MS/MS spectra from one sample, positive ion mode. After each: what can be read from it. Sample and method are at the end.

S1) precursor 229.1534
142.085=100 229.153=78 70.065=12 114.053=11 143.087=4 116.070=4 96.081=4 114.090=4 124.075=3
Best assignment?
Tentatively Tmap, CC(C(=O)N1CCCC1C(=O)[O-])[N+](C)(C)C (C11H21N2O3, [M]+). Retention time: 0.4 min.
Peak assignments: 70.065: C4H8N+; 96.081: C6H10N+; 114.053: C5H8NO2+; 116.070: C5H10NO2+; 142.085: C7H12NO2+; 229.153: C11H21N2O3+ (precursor)
Structure candidates, most likely first: Tmap, CC(C(=O)N1CCCC1C(=O)[O-])[N+](C)(C)C as [M]+ (69%); C[N+](C)(C)CCC(=O)N1CCCC1C(=O)O as [M]+ (in silico) (3%); none of these (28%)

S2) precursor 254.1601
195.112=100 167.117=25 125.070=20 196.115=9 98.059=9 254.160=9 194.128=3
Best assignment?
Tentatively Verpacamide A, NC(N)=NCCCC1NC(=O)C2CCCN2C1=O or a related isomer (C11H19N5O2, [M+H]+). Retention time: 0.4 min.
Peak assignments: 98.059: C5H8NO+; 125.070: C6H9N2O+; 167.117: C9H15N2O+; 195.112: C10H15N2O2+; 254.160: C11H20N5O2+ (precursor)
Structure candidates for C11H19N5O2 [M+H]+, most likely first: Verpacamide A, NC(N)=NCCCC1NC(=O)C2CCCN2C1=O (68%); none of these (32%)

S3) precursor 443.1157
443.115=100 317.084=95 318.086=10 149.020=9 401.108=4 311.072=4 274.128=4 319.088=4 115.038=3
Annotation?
Likely Cc1occc(=O)c1OC1OC(COC2OCC(O)(CO)C2O)C(O)C(O)C1O or a close isomer (C17H24O12, [M+Na]+). Retention time: 0.7 min.
Peak assignments: 149.020: C6H6NaO3+; 401.108: C17H21O11+; 443.115: C17H24NaO12+ (precursor)
Structure candidates for C17H24O12 [M+Na]+, most likely first: Cc1occc(=O)c1OC1OC(COC2OCC(O)(CO)C2O)C(O)C(O)C1O (12%); Cc1occc(=O)c1OC1OC(COC2OCC(O)C(O)C2O)C(O)C(O)C1O (12%); none of these (76%)

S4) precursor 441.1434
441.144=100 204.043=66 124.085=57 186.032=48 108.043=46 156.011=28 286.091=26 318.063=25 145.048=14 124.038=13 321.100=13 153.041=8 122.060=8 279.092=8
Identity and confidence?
Likely Cc1cc(C)nc(NS(=O)(=O)c2ccc(NC3OC(CO)C(O)C(O)C3O)cc2)n1 (C18H24N4O7S, [M+H]+). Likely class: Benzene and substituted derivatives. Retention time: 1.1 min.
Peak assignments: 108.043: C6H6NO+; 122.060: C7H8NO+; 124.038: C6H6NO2+; 124.085: C6H10N3+; 145.048: C6H9O4+; 156.011: C6H6NO2S+; 318.063: C12H16NO7S+; 441.144: C18H25N4O7S+ (precursor)
Structure candidates for C18H24N4O7S [M+H]+, most likely first: Cc1cc(C)nc(NS(=O)(=O)c2ccc(NC3OC(CO)C(O)C(O)C3O)cc2)n1 (75%); none of these (25%)

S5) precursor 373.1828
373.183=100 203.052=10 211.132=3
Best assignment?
C16H30NaO8+; most likely C16H30O8 as [M+Na]+. No structure assigned. Retention time: 2.6 min.
Peak assignments: 211.132: C12H19O3+; 373.183: C16H30NaO8+ (precursor)
Structure candidates for C16H30O8 [M+Na]+, most likely first: C=CC(C)(CCC(O)C(C)(C)O)OC1OC(CO)C(O)C(O)C1O (8%); p-Menthane-1,7,8-triol 8-glucoside, CC(C)(OC1OC(CO)C(O)C(O)C1O)C1CCC(O)(CO)CC1 (5%); C=CC(C)(O)CCC(O)C(C)(C)OC1OC(CO)C(O)C(O)C1O (4%); p-Menthane-1,2,8-triol 8-glucoside, CC1(O)CCC(C(C)(C)OC2OC(CO)C(O)C(O)C2O)CC1O (3%); none of these (80%)

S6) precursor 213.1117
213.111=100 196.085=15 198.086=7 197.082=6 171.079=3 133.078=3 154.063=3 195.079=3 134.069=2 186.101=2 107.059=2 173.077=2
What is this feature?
C12H13N4+; most likely C12H12N4 as [M+H]+. No structure assigned. This scan alone may not settle the call. Retention time: 3.0 min.
Peak assignments: 107.059: C6H7N2+; 134.069: C7H8N3+; 154.063: C11H8N+; 186.101: C11H12N3+; 196.085: C12H10N3+; 197.082: C11H9N4+; 213.111: C12H13N4+ (precursor)
Structure candidates for C12H12N4 [M+H]+, most likely first: CN1c2ccccc2CNc2cncnc21 (31%); none of these (69%)

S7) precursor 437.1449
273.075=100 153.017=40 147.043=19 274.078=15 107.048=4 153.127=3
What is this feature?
Best ion formula, uncertain: C21H25O10+. Retention time: 3.4 min.
Peak assignments: 107.048: C7H7O+; 147.043: C9H7O2+; 153.017: C7H5O4+; 273.075: C15H13O5+

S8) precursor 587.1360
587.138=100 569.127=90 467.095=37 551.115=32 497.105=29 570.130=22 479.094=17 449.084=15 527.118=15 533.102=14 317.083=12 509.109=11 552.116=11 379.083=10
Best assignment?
C26H28NaO14+; most likely C26H28O14 as [M+Na]+. No structure assigned. Retention time: 3.5 min.
Peak assignments: 527.118: C26H23O12+; 569.127: C26H26NaO13+; 587.138: C26H28NaO14+ (precursor)
Structure candidates for C26H28O14 [M+Na]+, most likely first: Schaftoside, O=c1cc(-c2ccc(O)cc2)oc2c(C3OCC(O)C(O)C3O)c(O)c(C3OC(CO)C(O)C(O)C3O)c(O)c12 (22%); Isoschaftoside, O=c1cc(-c2ccc(O)cc2)oc2c(C3OC(CO)C(O)C(O)C3O)c(O)c(C3OCC(O)C(O)C3O)c(O)c12 (14%); Apigenin 6-C-glucoside 8-C-arabinoside, O=c1cc(-c2ccc(O)cc2)oc2c(C3OC(CO)C(O)C3O)c(O)c(C3OC(CO)C(O)C(O)C3O)c(O)c12 (7%); COc1ccc(-c2cc(=O)c3c(O)c(C4OCC(O)C(O)C4O)c(O)c(C4OCC(O)C(O)C4O)c3o2)cc1O (6%); none of these (51%)

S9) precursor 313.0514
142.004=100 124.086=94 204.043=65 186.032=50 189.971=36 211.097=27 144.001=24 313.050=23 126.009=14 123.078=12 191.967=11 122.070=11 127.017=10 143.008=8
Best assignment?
Tentatively Cc1cc(C)nc(NS(=O)(=O)c2ccc(N)c(Cl)c2)n1 (C12H13ClN4O2S, [M+H]+). Retention time: 4.2 min.
Peak assignments: 122.070: C6H8N3+; 124.086: C6H10N3+; 126.009: C6H5ClN+; 142.004: C6H5ClNO+; 186.032: C6H8N3O2S+; 189.971: C6H5ClNO2S+; 211.097: C12H11N4+; 313.050: C12H14ClN4O2S+ (precursor)
Structure candidates for C12H13ClN4O2S [M+H]+, most likely first: Cc1cc(C)nc(NS(=O)(=O)c2ccc(N)c(Cl)c2)n1 (65%); Cc1cc(C)nc(NS(=O)(=O)c2ccc(N)cc2Cl)n1 (5%); none of these (30%)

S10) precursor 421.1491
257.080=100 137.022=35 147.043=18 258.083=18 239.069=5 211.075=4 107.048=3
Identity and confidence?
Formula candidates: C22H21N4O5+, score 0.38. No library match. Retention time: 4.2 min.

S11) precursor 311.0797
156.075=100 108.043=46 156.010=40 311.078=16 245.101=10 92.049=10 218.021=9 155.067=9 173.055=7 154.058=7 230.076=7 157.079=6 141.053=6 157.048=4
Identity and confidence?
Likely Sulfadimethoxine, COc1cc(NS(=O)(=O)c2ccc(N)cc2)nc(OC)n1 (C12H14N4O4S, [M+H]+). Retention time: 4.4 min.
Peak assignments: 92.049: C6H6N+; 108.043: C6H6NO+; 141.053: C7H9O3+; 156.010: C6H6NO2S+; 156.075: C6H10N3O2+; 157.048: C7H9O4+; 173.055: C6H9N2O4+; 218.021: C6H8N3O4S+; 245.101: C12H13N4O2+; 311.078: C12H15N4O4S+ (precursor)
Structure candidates for C12H14N4O4S [M+H]+, most likely first: Sulfadimethoxine, COc1cc(NS(=O)(=O)c2ccc(N)cc2)nc(OC)n1 (79%); sulphamoprine, COc1cc(OC)nc(NS(=O)(=O)c2ccc(N)cc2)n1 (9%); Sulfadoxine, COc1ncnc(NS(=O)(=O)c2ccc(N)cc2)c1OC (5%); none of these (7%)

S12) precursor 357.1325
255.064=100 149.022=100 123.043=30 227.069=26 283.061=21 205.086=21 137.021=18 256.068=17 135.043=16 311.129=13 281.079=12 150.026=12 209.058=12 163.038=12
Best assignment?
C20H21O6+; most likely C20H20O6 as [M+H]+. No structure assigned. Retention time: 5.0 min.
Peak assignments: 123.043: C7H7O2+; 135.043: C8H7O2+; 149.022: C8H5O3+; 163.038: C9H7O3+; 205.086: C12H13O3+; 209.058: C14H9O2+; 227.069: C14H11O3+; 255.064: C15H11O4+; 281.079: C17H13O4+

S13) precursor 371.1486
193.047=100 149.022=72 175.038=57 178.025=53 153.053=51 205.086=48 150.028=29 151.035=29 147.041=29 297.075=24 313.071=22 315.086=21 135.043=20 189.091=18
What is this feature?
Tentatively COc1c(C=CC(=O)c2cc(O)c(O)c(CC=C(C)C)c2)ccc(O)c1O or a related isomer (C21H22O6, [M+H]+). Retention time: 5.6 min.
Peak assignments: 135.043: C8H7O2+; 149.022: C8H5O3+; 153.053: C8H9O3+; 175.038: C10H7O3+; 189.091: C12H13O2+; 193.047: C10H9O4+; 205.086: C12H13O3+; 297.075: C17H13O5+; 313.071: C17H13O6+; 315.086: C17H15O6+
Structure candidates for C21H22O6 [M+H]+, most likely first: COc1c(C=CC(=O)c2cc(O)c(O)c(CC=C(C)C)c2)ccc(O)c1O (40%); none of these (60%)

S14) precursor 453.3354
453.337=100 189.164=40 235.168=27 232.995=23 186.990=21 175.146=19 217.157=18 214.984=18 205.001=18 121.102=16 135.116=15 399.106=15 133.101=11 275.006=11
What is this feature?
C30H45O3+; most likely C30H44O3 as [M+H]+. No structure assigned. Retention time: 5.6 min.
Peak assignments: 121.102: C9H13+; 133.101: C10H13+; 135.116: C10H15+; 175.146: C13H19+; 189.164: C14H21+; 217.157: C15H21O+; 235.168: C15H23O2+; 453.337: C30H45O3+ (precursor)
Structure candidates, most likely first: CC1CCC2(C)CCC3(C)C(=CC(=O)C4C5(C)CC=CC(C)(C(=O)O)C5CCC43C)C2C1C as [M+H]+ (8%); CC1(C(=O)O)CCC2(C)CCC3(C)C(=CC(=O)C4=C5CCCC(C)(C)C5(C)CCC43C)C2C1 as [M+H]+ (4%); enoxolone, CC1(C(=O)O)CCC2(C)CCC3(C)C(=CC(=O)C4C5(C)CCC(O)C(C)(C)C5CCC43C)C2C1 as [M+H-H2O]+ (4%); Obtusilin, CC1CCC2(C(=O)O)CCC3(C)C(=CC(=O)C4C5(C)CCC(O)C(C)(C)C5CCC43C)C2C1C as [M+H-H2O]+ (3%); CC1(C(=O)O)CCC2(C)CCC3(C)C(=C2C1)CC(=O)C1C2(C)CC=CC(C)(C)C2CCC13C as [M+H]+ (in silico) (3%); none of these (78%)

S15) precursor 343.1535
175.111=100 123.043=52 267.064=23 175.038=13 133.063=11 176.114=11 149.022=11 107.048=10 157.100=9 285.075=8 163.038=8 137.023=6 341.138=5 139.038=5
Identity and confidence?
C20H23O5+; most likely C20H22O5 as [M+H]+. No structure assigned. Retention time: 5.6 min.
Peak assignments: 107.048: C7H7O+; 123.043: C7H7O2+; 133.063: C9H9O+; 137.023: C7H5O3+; 139.038: C7H7O3+; 149.022: C8H5O3+; 157.100: C12H13+; 163.038: C9H7O3+; 175.038: C10H7O3+; 175.111: C12H15O+; 285.075: C16H13O5+
Structure candidates for C20H22O5 [M+H]+, most likely first: CC(C)=CCc1cc(CC(O)C(=O)c2ccc(O)cc2O)ccc1O (39%); CC1(C)CCc2cc(CC(=O)C(O)c3ccc(O)cc3O)ccc2O1 (in silico) (4%); none of these (57%)

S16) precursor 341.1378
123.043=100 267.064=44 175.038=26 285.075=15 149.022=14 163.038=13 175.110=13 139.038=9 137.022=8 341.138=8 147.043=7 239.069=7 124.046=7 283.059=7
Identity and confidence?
Tentatively 5-Deoxykievitone, CC(C)=CCc1c(O)ccc2c1OCC(c1ccc(O)cc1O)C2=O or a related isomer (C20H20O5, [M+H]+). Retention time: 5.7 min.
Peak assignments: 123.043: C7H7O2+; 137.022: C7H5O3+; 139.038: C7H7O3+; 147.043: C9H7O2+; 149.022: C8H5O3+; 163.038: C9H7O3+; 175.038: C10H7O3+; 175.110: C12H15O+; 239.069: C15H11O3+; 267.064: C16H11O4+; 283.059: C16H11O5+; 285.075: C16H13O5+; 341.138: C20H21O5+ (precursor)
Structure candidates for C20H20O5 [M+H]+, most likely first: 5-Deoxykievitone, CC(C)=CCc1c(O)ccc2c1OCC(c1ccc(O)cc1O)C2=O (23%); CC(C)=CCc1c(O)ccc2c1OC(=O)C(c1ccc(O)cc1O)C2 (5%); 2'-hydroxyneobavaisoflavanone, CC(C)=CCc1c(O)ccc(C2COc3cc(O)ccc3C2=O)c1O (4%); CC(C)=CCc1cc2c(cc1O)OCC(c1ccc(O)cc1O)C2=O (3%); none of these (65%)

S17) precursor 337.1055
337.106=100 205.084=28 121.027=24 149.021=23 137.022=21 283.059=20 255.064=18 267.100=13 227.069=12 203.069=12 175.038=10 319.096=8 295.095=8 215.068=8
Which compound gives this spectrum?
C20H17O5+; most likely C20H16O5 as [M+H]+. No structure assigned. Retention time: 5.9 min.
Peak assignments: 121.027: C7H5O2+; 137.022: C7H5O3+; 149.021: C8H5O3+; 175.038: C10H7O3+; 203.069: C12H11O3+; 205.084: C12H13O3+; 215.068: C13H11O3+; 227.069: C14H11O3+; 255.064: C15H11O4+; 267.100: C17H15O3+; 283.059: C16H11O5+; 295.095: C18H15O4+; 319.096: C20H15O4+; 337.106: C20H17O5+ (precursor)
Structure candidates for C20H16O5 [M+H]+, most likely first: Glabrone, CC1(C)C=Cc2c(ccc(-c3coc4cc(O)ccc4c3=O)c2O)O1 (15%); none of these (85%)

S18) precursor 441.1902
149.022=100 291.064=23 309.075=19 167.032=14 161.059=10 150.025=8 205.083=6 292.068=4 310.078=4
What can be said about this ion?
C25H29O7+; most likely C25H28O7 as [M+H]+. No structure assigned. Retention time: 5.9 min.
Peak assignments: 149.022: C8H5O3+; 161.059: C10H9O2+; 167.032: C8H7O4+; 205.083: C12H13O3+; 309.075: C18H13O5+

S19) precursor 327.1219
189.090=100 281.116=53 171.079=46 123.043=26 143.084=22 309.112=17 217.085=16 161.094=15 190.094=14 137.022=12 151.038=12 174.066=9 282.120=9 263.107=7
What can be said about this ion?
C19H19O5+; most likely C19H18O5 as [M+H]+. No structure assigned. Retention time: 6.0 min.
Peak assignments: 123.043: C7H7O2+; 137.022: C7H5O3+; 143.084: C11H11+; 151.038: C8H7O3+; 161.094: C11H13O+; 171.079: C12H11O+; 189.090: C12H13O2+; 217.085: C13H13O3+; 281.116: C18H17O3+; 309.112: C19H17O4+
Structure candidates, most likely first: CC1(C)C=Cc2c(ccc(CC(=O)c3ccc(O)cc3O)c2O)O1 as [M+H]+ (25%); C=CC(C)(O)Cc1cc(CC(=O)c2ccc(O)cc2O)c(O)cc1O as [M+H-H2O]+ (4%); none of these (71%)

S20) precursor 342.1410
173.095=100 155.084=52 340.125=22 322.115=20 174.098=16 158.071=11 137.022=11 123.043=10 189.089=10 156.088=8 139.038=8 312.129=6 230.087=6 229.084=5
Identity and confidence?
Best ion formula, uncertain: C20H21O5+. The selected precursor is its M+1 isotope peak. Retention time: 6.0 min.

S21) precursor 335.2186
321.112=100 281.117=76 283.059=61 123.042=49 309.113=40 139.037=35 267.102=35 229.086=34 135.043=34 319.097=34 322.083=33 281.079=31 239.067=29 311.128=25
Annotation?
Best ion formula, uncertain: C18H32NaO4+. This scan alone may not settle the call. Some main peaks are unassigned, so the spectrum may be mixed. Retention time: 6.0 min.

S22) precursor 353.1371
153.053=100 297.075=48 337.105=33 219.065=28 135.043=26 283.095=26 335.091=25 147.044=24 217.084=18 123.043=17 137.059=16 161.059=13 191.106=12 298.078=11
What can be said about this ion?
C21H21O5+; most likely C21H20O5 as [M+H]+. No structure assigned. This scan alone may not settle the call. Retention time: 6.3 min.
Peak assignments: 123.043: C7H7O2+; 135.043: C8H7O2+; 137.059: C8H9O2+; 147.044: C9H7O2+; 153.053: C8H9O3+; 161.059: C10H9O2+; 191.106: C12H15O2+; 217.084: C13H13O3+; 219.065: C12H11O4+; 283.095: C17H15O4+; 297.075: C17H13O5+; 337.105: C20H17O5+

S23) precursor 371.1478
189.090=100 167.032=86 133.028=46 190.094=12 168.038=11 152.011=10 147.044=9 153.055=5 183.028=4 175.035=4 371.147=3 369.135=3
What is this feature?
Best ion formula, uncertain: C21H23O6+. This scan alone may not settle the call. Retention time: 6.3 min.
Peak assignments: 133.028: C8H5O2+; 147.044: C9H7O2+; 153.055: C8H9O3+; 167.032: C8H7O4+; 183.028: C8H7O5+; 189.090: C12H13O2+; 371.147: C21H23O6+ (precursor)

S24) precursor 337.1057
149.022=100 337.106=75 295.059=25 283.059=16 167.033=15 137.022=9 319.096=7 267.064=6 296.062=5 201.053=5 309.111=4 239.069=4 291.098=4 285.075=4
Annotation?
Likely Glabrone, CC1(C)C=Cc2c(ccc(-c3coc4cc(O)ccc4c3=O)c2O)O1 or a close isomer (C20H16O5, [M+H]+). Retention time: 6.4 min.
Peak assignments: 137.022: C7H5O3+; 149.022: C8H5O3+; 167.033: C8H7O4+; 201.053: C12H9O3+; 239.069: C15H11O3+; 267.064: C16H11O4+; 283.059: C16H11O5+; 291.098: C19H15O3+; 295.059: C17H11O5+; 309.111: C19H17O4+; 319.096: C20H15O4+; 337.106: C20H17O5+ (precursor)
Structure candidates for C20H16O5 [M+H]+, most likely first: Glabrone, CC1(C)C=Cc2c(ccc(-c3coc4cc(O)ccc4c3=O)c2O)O1 (11%); CC1(C)C=Cc2c(O)ccc(-c3coc4cc(O)ccc4c3=O)c2O1 (in silico) (5%); C=C(C)C1Cc2c(ccc(-c3coc4cc(O)ccc4c3=O)c2O)O1 (3%); none of these (81%)

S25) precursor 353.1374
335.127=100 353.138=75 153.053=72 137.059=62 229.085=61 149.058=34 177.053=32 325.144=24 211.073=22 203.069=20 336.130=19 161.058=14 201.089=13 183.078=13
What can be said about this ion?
C21H21O5+; most likely C21H20O5 as [M+H]+. No structure assigned. Retention time: 6.7 min.
Peak assignments: 137.059: C8H9O2+; 149.058: C9H9O2+; 153.053: C8H9O3+; 161.058: C10H9O2+; 177.053: C10H9O3+; 183.078: C13H11O+; 201.089: C13H13O2+; 203.069: C12H11O3+; 211.073: C14H11O2+; 229.085: C14H13O3+; 325.144: C20H21O4+; 335.127: C21H19O4+; 353.138: C21H21O5+ (precursor)
Structure candidates for C21H20O5 [M+H]+, most likely first: COc1ccc(C2COc3c(ccc4c3C=CC(C)(C)O4)C2=O)c(O)c1 (21%); Lespeflorin G12, COc1ccc2c(c1)OCC1c3cc(O)c4c(c3OC21)C=CC(C)(C)O4 (6%); none of these (73%)

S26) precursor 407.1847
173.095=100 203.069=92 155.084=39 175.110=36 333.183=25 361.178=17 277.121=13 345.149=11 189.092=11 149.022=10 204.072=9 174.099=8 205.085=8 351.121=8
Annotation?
C25H27O5+; most likely C25H26O5 as [M+H]+. No structure assigned. Retention time: 7.2 min.
Peak assignments: 149.022: C8H5O3+; 155.084: C12H11+; 173.095: C12H13O+; 175.110: C12H15O+; 203.069: C12H11O3+; 205.085: C12H13O3+; 277.121: C19H17O2+; 333.183: C23H25O2+; 351.121: C21H19O5+; 361.178: C24H25O3+
Structure candidates for C25H26O5 [M+H]+, most likely first: Kanzonol Z, CC(C)=CCc1cc(C2Oc3c(ccc4c3C=CC(C)(C)O4)C(=O)C2O)ccc1O (8%); CC1(C)C=Cc2c(ccc3c2OC(c2ccc4c(c2)CCC(C)(C)O4)C(O)C3=O)O1 (in silico) (3%); none of these (89%)

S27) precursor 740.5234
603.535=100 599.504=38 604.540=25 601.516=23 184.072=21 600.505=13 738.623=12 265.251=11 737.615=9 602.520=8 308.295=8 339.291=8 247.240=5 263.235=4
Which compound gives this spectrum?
Best ion formula, uncertain: C41H75NO8P+. Retention time: 8.5 min.

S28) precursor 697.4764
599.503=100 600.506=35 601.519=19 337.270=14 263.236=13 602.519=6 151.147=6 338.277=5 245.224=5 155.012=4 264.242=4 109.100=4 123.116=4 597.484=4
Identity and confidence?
Tentatively the lipid PA 36:4 (C39H69O8P, [M+H]+). Retention time: 8.7 min.
Peak assignments: 151.147: C11H19+; 245.224: C18H29+; 263.236: C18H31O+; 337.270: C21H37O3+; 599.503: C39H67O4+; 601.519: C39H69O4+

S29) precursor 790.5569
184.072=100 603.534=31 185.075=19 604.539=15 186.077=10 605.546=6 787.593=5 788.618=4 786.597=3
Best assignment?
C42H81NO10P+; most likely C42H80NO10P as [M+H]+. No structure assigned. This scan alone may not settle the call. Retention time: 9.1 min.
Peak assignments: 184.072: C5H15NO4P+; 603.534: C39H71O4+; 605.546: C39H73O4+

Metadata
Source given for the study: food metagenome
MS platform: maXis
Study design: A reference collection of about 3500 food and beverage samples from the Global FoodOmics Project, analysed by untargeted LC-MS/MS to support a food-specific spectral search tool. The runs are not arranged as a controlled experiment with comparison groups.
Extract: ethanol
Method: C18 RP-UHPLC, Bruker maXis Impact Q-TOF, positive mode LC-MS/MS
Material: food and beverage
Title: Global Foodomics dataset 3500
Tags: food
MassIVE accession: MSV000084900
